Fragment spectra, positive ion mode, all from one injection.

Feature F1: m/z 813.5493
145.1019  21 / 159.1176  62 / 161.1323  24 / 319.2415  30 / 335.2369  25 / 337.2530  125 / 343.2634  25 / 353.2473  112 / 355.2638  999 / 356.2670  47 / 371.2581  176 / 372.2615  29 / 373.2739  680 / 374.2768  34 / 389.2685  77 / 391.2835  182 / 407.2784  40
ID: Tentative composition C48H77O10+. This scan alone may not settle the call. RT = 152 s.
Structure candidates for C24H38O5 [2M+H]+, most likely first: 10% CC(CCC(=O)O)C1CCC2C3C(O)C(=O)C4CC(O)CCC4(C)C3CCC12C; 90% something else
Peak formulas, by exact mass: 159.1176 = C12H15+; 337.2530 = C24H33O+; 353.2473 = C24H33O2+; 355.2638 = C24H35O2+; 371.2581 = C24H35O3+; 373.2739 = C24H37O3+; 389.2685 = C24H37O4+; 391.2835 = C24H39O4+; 407.2784 = C24H39O5+

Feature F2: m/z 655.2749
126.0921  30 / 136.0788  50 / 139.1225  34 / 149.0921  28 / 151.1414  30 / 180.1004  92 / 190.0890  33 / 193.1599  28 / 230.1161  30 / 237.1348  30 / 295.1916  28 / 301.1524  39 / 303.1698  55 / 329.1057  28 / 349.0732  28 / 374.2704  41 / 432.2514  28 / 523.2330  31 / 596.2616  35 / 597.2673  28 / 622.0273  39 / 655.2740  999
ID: Tentative composition C36H39N4O8+. This scan alone may not settle the call. RT = 156 s.
Peak formulas, by exact mass: 126.0921 = C7H12NO+; 139.1225 = C8H15N2+; 149.0921 = C5H13N2O3+; 193.1599 = C13H21O+; 303.1698 = C17H23N2O3+; 655.2740 = precursor

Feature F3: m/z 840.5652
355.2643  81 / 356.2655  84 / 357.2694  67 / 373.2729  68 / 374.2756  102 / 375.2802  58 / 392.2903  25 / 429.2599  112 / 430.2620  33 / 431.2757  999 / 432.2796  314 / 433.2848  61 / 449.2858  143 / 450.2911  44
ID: Ion formula C48H80NaO10+; adduct and structure open. The selected precursor is its M+1 isotope peak. RT = 161 s

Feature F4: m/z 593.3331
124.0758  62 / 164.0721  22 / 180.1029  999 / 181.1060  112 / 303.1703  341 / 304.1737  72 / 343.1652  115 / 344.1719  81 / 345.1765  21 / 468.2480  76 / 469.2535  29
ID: Tentatively Urobilinogen, CCC1=C(C)C(Cc2[nH]c(Cc3[nH]c(CC4NC(=O)C(C)=C4CC)c(C)c3CCC(=O)O)c(CCC(=O)O)c2C)NC1=O (C33H44N4O6, [M+H]+). Likely class: Tetrapyrroles and derivatives. RT = 162 s.
Structure candidates for C33H44N4O6 [M+H]+, most likely first: 69% Urobilinogen, CCC1=C(C)C(Cc2[nH]c(Cc3[nH]c(CC4NC(=O)C(C)=C4CC)c(C)c3CCC(=O)O)c(CCC(=O)O)c2C)NC1=O; 6% CCC1=C(C)C(Cc2[nH]c(Cc3[nH]c(CC4NC(=O)C(CC)=C4C)c(C)c3CCC(=O)O)c(CCC(=O)O)c2C)NC1=O; 25% something else
Peak formulas, by exact mass: 124.0758 = C7H10NO+; 180.1029 = C10H14NO2+; 303.1703 = C17H23N2O3+; 343.1652 = C19H23N2O4+; 468.2480 = C26H34N3O5+

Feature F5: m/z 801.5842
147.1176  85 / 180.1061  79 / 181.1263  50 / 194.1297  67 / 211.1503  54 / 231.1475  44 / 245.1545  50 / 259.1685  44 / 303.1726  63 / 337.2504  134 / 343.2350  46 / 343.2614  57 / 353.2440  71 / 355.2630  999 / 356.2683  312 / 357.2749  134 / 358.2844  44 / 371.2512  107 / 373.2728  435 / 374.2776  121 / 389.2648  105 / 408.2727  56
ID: Tentative composition C48H81O9+. RT = 163 s.
Structure candidates for C48H80O9 [M+H]+, most likely first: 23% CC(CCC(=O)O)C1CCC(C)C2C(O)CC3CC(OC(=O)CCC(C)C4CCC5C6C(O)CC7CC(O)CCC7(C)C6CC(O)C45C)CCC3(C)C2CC(O)C1; 77% something else
Peak formulas, by exact mass: 147.1176 = C11H15+; 245.1545 = C16H21O2+; 259.1685 = C17H23O2+; 343.2614 = C23H35O2+; 355.2630 = C24H35O2+; 373.2728 = C24H37O3+

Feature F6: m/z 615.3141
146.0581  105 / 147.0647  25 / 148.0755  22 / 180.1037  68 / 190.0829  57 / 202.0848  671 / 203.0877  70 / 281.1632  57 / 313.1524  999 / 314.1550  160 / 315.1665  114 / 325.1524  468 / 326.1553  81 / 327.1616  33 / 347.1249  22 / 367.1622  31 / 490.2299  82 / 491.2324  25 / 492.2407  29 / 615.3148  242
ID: Likely Urobilinogen, CCC1=C(C)C(Cc2[nH]c(Cc3[nH]c(CC4NC(=O)C(C)=C4CC)c(C)c3CCC(=O)O)c(CCC(=O)O)c2C)NC1=O (C33H44N4O6, [M+Na]+). Likely class: Tetrapyrroles and derivatives. RT = 164 s.
Structure candidates for C33H44N4O6 [M+Na]+, most likely first: 72% Urobilinogen, CCC1=C(C)C(Cc2[nH]c(Cc3[nH]c(CC4NC(=O)C(C)=C4CC)c(C)c3CCC(=O)O)c(CCC(=O)O)c2C)NC1=O; 8% CCC1=C(C)C(Cc2[nH]c(Cc3[nH]c(CC4NC(=O)C(CC)=C4C)c(C)c3CCC(=O)O)c(CCC(=O)O)c2C)NC1=O; 20% something else
Peak formulas, by exact mass: 146.0581 = C7H9NNaO+; 202.0848 = C10H13NNaO2+; 490.2299 = C26H33N3NaO5+; 615.3148 = precursor

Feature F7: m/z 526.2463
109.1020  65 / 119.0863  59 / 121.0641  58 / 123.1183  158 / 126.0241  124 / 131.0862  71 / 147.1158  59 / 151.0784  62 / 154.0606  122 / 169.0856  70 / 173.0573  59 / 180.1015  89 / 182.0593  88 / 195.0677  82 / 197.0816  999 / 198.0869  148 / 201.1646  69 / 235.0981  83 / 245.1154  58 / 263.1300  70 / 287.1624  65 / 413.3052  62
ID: Low-mass fragments fit 131.0862 C10H11+, 119.0863 C9H11+, 109.1020 C8H13+. RT = 165 s

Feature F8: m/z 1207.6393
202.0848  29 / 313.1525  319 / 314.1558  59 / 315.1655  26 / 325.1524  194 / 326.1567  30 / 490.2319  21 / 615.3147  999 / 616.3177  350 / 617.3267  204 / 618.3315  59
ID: Ion formula C66H88N8NaO12+; adduct and structure open. Much of the strong signal is not assigned to this ion. RT = 169 s

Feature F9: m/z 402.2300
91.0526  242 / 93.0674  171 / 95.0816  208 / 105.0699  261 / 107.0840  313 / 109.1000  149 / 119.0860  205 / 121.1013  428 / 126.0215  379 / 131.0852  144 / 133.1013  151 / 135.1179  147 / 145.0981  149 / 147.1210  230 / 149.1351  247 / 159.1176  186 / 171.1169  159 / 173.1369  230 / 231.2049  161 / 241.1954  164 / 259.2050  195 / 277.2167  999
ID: Tentatively the lipid FA 18:3;O amide of taurine (C20H35NO5S, [M+H]+). RT = 169 s.
Peak formulas, by exact mass: 105.0699 = C8H9+; 119.0860 = C9H11+; 121.1013 = C9H13+; 126.0215 = C2H8NO3S+; 131.0852 = C10H11+; 133.1013 = C10H13+; 135.1179 = C10H15+; 147.1210 = C8H19S+; 159.1176 = C12H15+; 171.1169 = C13H15+; 173.1369 = C10H21S+; 241.1954 = C18H25+; 259.2050 = C18H27O+; 277.2167 = C18H29O2+

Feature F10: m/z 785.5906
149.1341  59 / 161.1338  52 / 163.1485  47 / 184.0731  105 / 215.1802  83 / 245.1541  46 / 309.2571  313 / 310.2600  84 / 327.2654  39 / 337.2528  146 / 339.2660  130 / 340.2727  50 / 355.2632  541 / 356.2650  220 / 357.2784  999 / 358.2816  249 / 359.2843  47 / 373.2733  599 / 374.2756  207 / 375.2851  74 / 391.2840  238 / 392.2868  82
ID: Tentative composition C48H81O8+. RT = 177 s.
Peak formulas, by exact mass: 161.1338 = C12H17+; 163.1485 = C12H19+; 184.0731 = C9H12O4+•; 215.1802 = C16H23+; 245.1541 = C16H21O2+; 309.2571 = C23H33+; 337.2528 = C24H33O+; 355.2632 = C24H35O2+; 357.2784 = C24H37O2+; 373.2733 = C24H37O3+; 391.2840 = C24H39O4+

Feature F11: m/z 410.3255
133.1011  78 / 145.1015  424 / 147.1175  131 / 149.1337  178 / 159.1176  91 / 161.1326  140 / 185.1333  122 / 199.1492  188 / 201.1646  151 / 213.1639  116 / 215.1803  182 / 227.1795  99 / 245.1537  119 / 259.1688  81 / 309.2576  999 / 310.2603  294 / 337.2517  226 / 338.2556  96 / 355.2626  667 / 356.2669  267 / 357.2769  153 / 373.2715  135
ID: Tentatively Deoxycholic acid, CC(CCC(=O)O)C1CCC2C3CCC4CC(O)CCC4(C)C3CC(O)C12C or a related isomer (C24H40O4, [M+NH4]+). Likely class: Steroids and steroid derivatives. RT = 177 s.
Structure candidates for C24H40O4 [M+NH4]+, most likely first: 6% Deoxycholic acid, CC(CCC(=O)O)C1CCC2C3CCC4CC(O)CCC4(C)C3CC(O)C12C; 5% CC(CCC(=O)O)C1CCC2C3CCC4CC(O)CCC4(C)C3C(O)CC12C; 4% 11beta,12beta-Dihydroxy-5beta-cholan-24-oic Acid, CC(CCC(=O)O)C1CCC2C3CCC4CCCCC4(C)C3C(O)C(O)C12C; 4% 3-keto Petromyzonol, CC(CCCO)C1CCC2C3C(O)CC4CC(=O)CCC4(C)C3CC(O)C12C; 3% CC(CCC(=O)O)C1CC(O)C2C3CCC4CC(O)CCC4(C)C3CCC12C; 78% something else
Peak formulas, by exact mass: 133.1011 = C10H13+; 145.1015 = C11H13+; 147.1175 = C11H15+; 149.1337 = C11H17+; 159.1176 = C12H15+; 161.1326 = C12H17+; 185.1333 = C14H17+; 199.1492 = C15H19+; 201.1646 = C15H21+; 213.1639 = C16H21+; 215.1803 = C16H23+; 309.2576 = C23H33+

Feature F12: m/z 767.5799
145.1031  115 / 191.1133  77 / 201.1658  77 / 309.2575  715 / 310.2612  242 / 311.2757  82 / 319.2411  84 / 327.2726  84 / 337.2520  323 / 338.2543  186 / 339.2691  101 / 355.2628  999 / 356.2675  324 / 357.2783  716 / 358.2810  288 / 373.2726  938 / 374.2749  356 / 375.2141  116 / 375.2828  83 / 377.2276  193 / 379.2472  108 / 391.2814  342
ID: Tentatively CC(CCC(=O)OC1CCC2(C)C(C1)CC(O)C1C2CCC2(C)C(C(C)CCC(=O)O)CCC12)C1CCC2C3C(O)CC4CC(O)CCC4(C)C3CCC12C or a related isomer (C48H78O7, [M+H]+). Likely class: Steroids and steroid derivatives. RT = 177 s.
Structure candidates for C48H78O7 [M+H]+, most likely first: 10% CC(CCC(=O)OC1CCC2(C)C(CCC3C2CC(O)C2(C)C(C(C)CCC(=O)O)CCC32)C1)C1CCC2C3CCC4CC(O)CCC4(C)C3CC(O)C12C; 10% CC(CCC(=O)OC1CCC2(C)C(C1)CC(O)C1C2CCC2(C)C(C(C)CCC(=O)O)CCC12)C1CCC2C3C(O)CC4CC(O)CCC4(C)C3CCC12C; 4% CC(CCC(=O)O)C1CCC2C3C(O)CC4CC(OC(=O)CCC(C)C5CCC6C7CCC8CC(O)CCC8(C)C7CC(O)C56C)CCC4(C)C3CCC12C; 3% CC(CCC(=O)OC1CCC2(C)C(CCC3C2CC(O)C2(C)C(C(C)CCC(=O)O)CCC32)C1)C1CCC2C3C(O)CC4CC(O)CCC4(C)C3CCC12C; 73% something else
Peak formulas, by exact mass: 309.2575 = C23H33+; 311.2757 = C23H35+; 319.2411 = C24H31+; 337.2520 = C24H33O+; 339.2691 = C24H35O+; 355.2628 = C24H35O2+; 357.2783 = C24H37O2+; 373.2726 = C24H37O3+; 377.2276 = C29H29+; 379.2472 = C22H35O5+

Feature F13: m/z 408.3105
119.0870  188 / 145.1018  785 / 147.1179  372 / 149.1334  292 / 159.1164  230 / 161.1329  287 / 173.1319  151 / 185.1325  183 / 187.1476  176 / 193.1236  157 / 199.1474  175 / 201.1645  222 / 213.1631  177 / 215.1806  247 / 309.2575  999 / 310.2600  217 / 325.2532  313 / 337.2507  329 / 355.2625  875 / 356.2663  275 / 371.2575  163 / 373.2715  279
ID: Tentatively 12-Ketolithocholic acid, CC(CCC(=O)O)C1CCC2C3CCC4CC(O)CCC4(C)C3CC(=O)C12C (C24H38O4, [M+NH4]+). Likely class: Steroids and steroid derivatives. RT = 181 s.
Structure candidates for C24H38O4 [M+NH4]+, most likely first: 55% 12-Ketolithocholic acid, CC(CCC(=O)O)C1CCC2C3CCC4CC(O)CCC4(C)C3CC(=O)C12C; 7% 7beta-Hydroxy-12-oxo-5beta-cholan-24-oic Acid, CC(CCC(=O)O)C1CCC2C3C(O)CC4CCCCC4(C)C3CC(=O)C12C; 6% 3a,7k-chenodeoxy-cholic-acid, CC(CCC(=O)O)C1CCC2C3C(=O)CC4CC(O)CCC4(C)C3CCC12C; 32% something else
Peak formulas, by exact mass: 145.1018 = C11H13+; 147.1179 = C11H15+; 149.1334 = C11H17+; 159.1164 = C12H15+; 161.1329 = C12H17+; 173.1319 = C13H17+; 185.1325 = C14H17+; 187.1476 = C14H19+; 193.1236 = C12H17O2+; 199.1474 = C15H19+; 201.1645 = C15H21+; 213.1631 = C16H21+; 215.1806 = C16H23+; 309.2575 = C23H33+ (CH9NO4 lost); 325.2532 = C23H33O+ (CH9NO3 lost); 355.2625 = C24H35O2+ (2 H2O + NH3 lost)

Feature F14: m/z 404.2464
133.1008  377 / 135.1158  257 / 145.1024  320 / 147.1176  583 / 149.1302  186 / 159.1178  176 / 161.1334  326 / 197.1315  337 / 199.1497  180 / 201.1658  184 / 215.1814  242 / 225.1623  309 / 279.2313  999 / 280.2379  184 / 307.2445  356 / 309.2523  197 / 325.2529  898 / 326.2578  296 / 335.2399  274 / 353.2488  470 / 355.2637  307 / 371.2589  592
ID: Ion formula C20H38NO5S+; adduct and structure open. This scan alone may not settle the call. RT = 182 s

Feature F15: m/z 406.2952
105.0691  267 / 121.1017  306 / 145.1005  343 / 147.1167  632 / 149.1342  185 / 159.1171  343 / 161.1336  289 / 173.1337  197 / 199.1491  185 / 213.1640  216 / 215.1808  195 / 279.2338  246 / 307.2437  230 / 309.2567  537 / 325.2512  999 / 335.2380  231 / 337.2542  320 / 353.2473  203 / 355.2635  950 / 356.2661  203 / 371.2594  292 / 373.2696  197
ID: Ion C24H40NO4+, likely [M+NH4]+ of C24H36O4; structure open. Likely class: Steroids and steroid derivatives. RT = 184 s.
Structure candidates, most likely first: 49% 3,12-Diketocholanic acid, CC(CCC(=O)O)C1CCC2C3CCC4CC(=O)CCC4(C)C3CC(=O)C12C as [M+NH4]+; 4% CC(CCC(N)=O)C1CCC2C3C(O)CC4CC(O)CCC4(C)C3CC(=O)C12C as [M+H]+; 3% 7,12-Dioxo-5beta-cholan-24-oic acid, CC(CCC(=O)O)C1CCC2C3C(=O)CC4CCCCC4(C)C3CC(=O)C12C as [M+NH4]+; 44% something else
Peak formulas, by exact mass: 105.0691 = C8H9+; 121.1017 = C9H13+; 145.1005 = C11H13+; 147.1167 = C11H15+; 159.1171 = C12H15+; 161.1336 = C12H17+; 173.1337 = C13H17+; 199.1491 = C15H19+; 213.1640 = C16H21+; 215.1808 = C16H23+; 279.2338 = C18H31O2+; 307.2437 = C23H31+ (CH9NO4 lost); 309.2567 = C23H33+ (CH7NO4 lost); 325.2512 = C23H33O+ (CH7NO3 lost); 335.2380 = C24H31O+ (H9NO3 lost); 353.2473 = C24H33O2+ (2 H2O + NH3 lost); 371.2594 = C24H35O3+ (H2O + NH3 lost)

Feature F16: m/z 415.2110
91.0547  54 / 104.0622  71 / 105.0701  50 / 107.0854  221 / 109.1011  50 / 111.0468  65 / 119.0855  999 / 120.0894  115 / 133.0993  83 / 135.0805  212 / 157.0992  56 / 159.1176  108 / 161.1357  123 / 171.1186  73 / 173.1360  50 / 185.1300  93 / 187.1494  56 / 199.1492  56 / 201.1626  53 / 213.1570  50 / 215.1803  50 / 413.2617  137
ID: Ion formula C24H31O6+; adduct and structure open. This scan alone may not settle the call. RT = 185 s.
Structure candidates, most likely first: 30% COCC(Cc1ccc(OC)c(OC)c1)C(COC)Cc1cc(OC)c2c(c1)OCO2 as [M+H-H2O]+; 9% Dimethyldibenzylidene sorbitol, Cc1ccc(C2OC3COC(c4ccc(C)c(C)c4)OC3C(C(O)CO)O2)cc1C as [M+H]+; 61% something else
Peak formulas, by exact mass: 91.0547 = C7H7+; 105.0701 = C8H9+; 107.0854 = C8H11+; 109.1011 = C8H13+; 119.0855 = C9H11+; 135.0805 = C9H11O+; 159.1176 = C12H15+; 187.1494 = C14H19+; 199.1492 = C15H19+; 215.1803 = C16H23+

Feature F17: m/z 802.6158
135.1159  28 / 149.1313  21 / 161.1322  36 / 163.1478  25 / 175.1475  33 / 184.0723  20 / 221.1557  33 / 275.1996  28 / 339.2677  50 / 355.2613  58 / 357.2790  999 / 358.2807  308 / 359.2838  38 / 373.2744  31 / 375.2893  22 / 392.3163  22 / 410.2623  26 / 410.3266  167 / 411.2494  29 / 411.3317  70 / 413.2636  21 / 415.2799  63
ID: [2M+NH4]+ of C24H40O4; probably Deoxycholic acid, CC(CCC(=O)O)C1CCC2C3CCC4CC(O)CCC4(C)C3CC(O)C12C or a near isomer. Likely class: Steroids and steroid derivatives. This ion alone may not settle the call. RT = 189 s.
Peak formulas, by exact mass: 339.2677 = C24H35O+; 357.2790 = C24H37O2+; 410.3266 = C24H44NO4+

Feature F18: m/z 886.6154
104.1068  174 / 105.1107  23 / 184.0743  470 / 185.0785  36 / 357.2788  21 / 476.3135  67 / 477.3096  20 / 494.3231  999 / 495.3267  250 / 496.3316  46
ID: Tentative composition C48H89NO11P+. This scan alone may not settle the call. RT = 195 s.
Peak formulas, by exact mass: 104.1068 = C5H14NO+; 184.0743 = C5H15NO4P+; 494.3231 = C24H49NO7P+

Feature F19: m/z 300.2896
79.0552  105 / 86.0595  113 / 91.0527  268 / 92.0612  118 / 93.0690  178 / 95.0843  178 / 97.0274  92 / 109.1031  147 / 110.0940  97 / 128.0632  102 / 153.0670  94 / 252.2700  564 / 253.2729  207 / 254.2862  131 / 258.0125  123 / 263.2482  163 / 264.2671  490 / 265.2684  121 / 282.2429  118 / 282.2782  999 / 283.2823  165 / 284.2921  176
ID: Tentatively the lipid SPB 18:1;O2 (C18H37NO2, [M+H]+). RT = 198 s

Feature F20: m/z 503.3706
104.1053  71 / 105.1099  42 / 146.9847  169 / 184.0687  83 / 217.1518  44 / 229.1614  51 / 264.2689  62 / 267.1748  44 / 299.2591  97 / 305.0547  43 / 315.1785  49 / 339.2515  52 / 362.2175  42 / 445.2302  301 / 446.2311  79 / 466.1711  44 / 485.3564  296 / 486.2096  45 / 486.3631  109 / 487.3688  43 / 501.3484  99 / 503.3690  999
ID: Unassigned. RT = 203 s

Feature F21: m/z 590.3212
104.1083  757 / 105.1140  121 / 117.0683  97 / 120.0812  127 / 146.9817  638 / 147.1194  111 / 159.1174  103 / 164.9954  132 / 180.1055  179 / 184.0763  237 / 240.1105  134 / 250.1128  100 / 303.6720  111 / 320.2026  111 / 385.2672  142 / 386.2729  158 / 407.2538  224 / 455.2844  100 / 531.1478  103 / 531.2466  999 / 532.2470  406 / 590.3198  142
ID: Probably LPC 22:6, C30H50NO7P, as [M+Na]+. RT = 204 s.
Peak formulas, by exact mass: 104.1083 = C5H14NO+; 120.0812 = C8H10N+; 146.9817 = C2H5NaO4P+; 159.1174 = C12H15+; 184.0763 = C12H10NO+; 320.2026 = C22H26NO+; 531.2466 = C27H41NaO7P+ (C3H9N lost); 590.3198 = precursor

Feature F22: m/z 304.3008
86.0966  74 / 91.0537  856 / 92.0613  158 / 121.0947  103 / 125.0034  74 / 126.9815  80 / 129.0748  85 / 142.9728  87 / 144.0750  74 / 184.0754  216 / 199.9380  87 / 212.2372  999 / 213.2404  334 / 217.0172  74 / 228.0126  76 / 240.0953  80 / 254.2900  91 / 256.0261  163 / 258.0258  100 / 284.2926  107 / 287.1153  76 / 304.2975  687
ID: Low-mass fragments fit 91.0537 C7H7+, 86.0966 C5H12N+. Commonly read as 91.0537 (benzyl or tropylium), though other structures fit. RT = 211 s

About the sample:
Source: Mus musculus
MS platform: impact
Sample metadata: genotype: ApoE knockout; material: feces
Project: ApoE-Knockout Mice Hypoxia Antibiotics
Tags: Fecal, Mouse, Hypoxia
MassIVE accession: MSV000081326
